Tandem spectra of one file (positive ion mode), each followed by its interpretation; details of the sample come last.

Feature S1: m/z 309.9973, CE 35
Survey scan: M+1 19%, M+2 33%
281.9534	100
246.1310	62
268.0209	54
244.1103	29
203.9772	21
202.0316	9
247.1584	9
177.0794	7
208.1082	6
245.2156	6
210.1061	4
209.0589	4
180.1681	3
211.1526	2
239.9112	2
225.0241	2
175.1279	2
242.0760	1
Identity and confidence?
Likely inorganic or metal-containing ion. This scan alone may not settle the call. Confidence 0.78. Retention 3.0 min.

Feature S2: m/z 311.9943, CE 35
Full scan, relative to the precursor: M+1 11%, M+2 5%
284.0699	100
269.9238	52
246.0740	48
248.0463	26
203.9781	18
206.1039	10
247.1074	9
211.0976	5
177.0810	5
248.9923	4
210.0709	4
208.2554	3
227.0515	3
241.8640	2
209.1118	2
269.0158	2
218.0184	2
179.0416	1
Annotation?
Likely inorganic or metal-containing ion. This scan alone may not settle the call. Confidence 0.78. Retention 3.0 min.

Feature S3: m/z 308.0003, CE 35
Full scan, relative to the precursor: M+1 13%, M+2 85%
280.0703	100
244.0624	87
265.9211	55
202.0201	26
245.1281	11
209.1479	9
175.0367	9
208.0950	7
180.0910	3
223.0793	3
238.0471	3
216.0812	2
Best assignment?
Likely inorganic or metal-containing ion. This scan alone may not settle the call. Confidence 0.78. Retention 3.0 min.

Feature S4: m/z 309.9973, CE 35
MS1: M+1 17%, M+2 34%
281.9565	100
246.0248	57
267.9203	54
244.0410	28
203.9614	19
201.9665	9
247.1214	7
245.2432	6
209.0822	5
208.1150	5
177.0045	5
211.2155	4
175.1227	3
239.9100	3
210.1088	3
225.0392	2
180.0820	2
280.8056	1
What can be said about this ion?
Likely inorganic or metal-containing ion. This scan alone may not settle the call. Confidence 0.78. Retention 3.0 min.

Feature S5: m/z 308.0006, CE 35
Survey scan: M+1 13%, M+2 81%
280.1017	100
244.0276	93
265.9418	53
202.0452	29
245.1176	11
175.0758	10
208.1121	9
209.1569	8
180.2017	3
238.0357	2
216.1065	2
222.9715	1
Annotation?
Likely inorganic or metal-containing ion. This scan alone may not settle the call. Confidence 0.78. Retention 3.0 min.

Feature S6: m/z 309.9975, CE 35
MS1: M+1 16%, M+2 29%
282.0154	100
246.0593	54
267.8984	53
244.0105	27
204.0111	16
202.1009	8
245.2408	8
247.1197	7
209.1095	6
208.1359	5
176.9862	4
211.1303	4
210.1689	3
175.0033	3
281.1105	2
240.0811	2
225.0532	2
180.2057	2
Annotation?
Likely inorganic or metal-containing ion. This scan alone may not settle the call. Confidence 0.78. Retention 3.0 min.

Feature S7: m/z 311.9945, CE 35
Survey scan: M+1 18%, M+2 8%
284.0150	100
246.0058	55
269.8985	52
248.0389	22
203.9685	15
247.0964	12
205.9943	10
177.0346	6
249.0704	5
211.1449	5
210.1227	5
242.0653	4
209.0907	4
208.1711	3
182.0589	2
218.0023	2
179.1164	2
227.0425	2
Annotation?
Likely inorganic or metal-containing ion. This scan alone may not settle the call. Confidence 0.78. Retention 3.0 min.

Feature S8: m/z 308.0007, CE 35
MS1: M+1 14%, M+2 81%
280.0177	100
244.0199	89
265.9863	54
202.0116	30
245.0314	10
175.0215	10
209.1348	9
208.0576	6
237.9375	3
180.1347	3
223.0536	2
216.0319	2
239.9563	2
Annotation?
Likely inorganic or metal-containing ion. This scan alone may not settle the call. Confidence 0.78. Retention 3.1 min.

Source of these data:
Species named by the depositors: Brassica oleracea var. capitata
Instrument: LTQ-FT (Thermo Fisher Scientific)
Sample metadata: tissue: leaf; cultivar: K7-705; organism: Brassica oleracea var. capitata
Title: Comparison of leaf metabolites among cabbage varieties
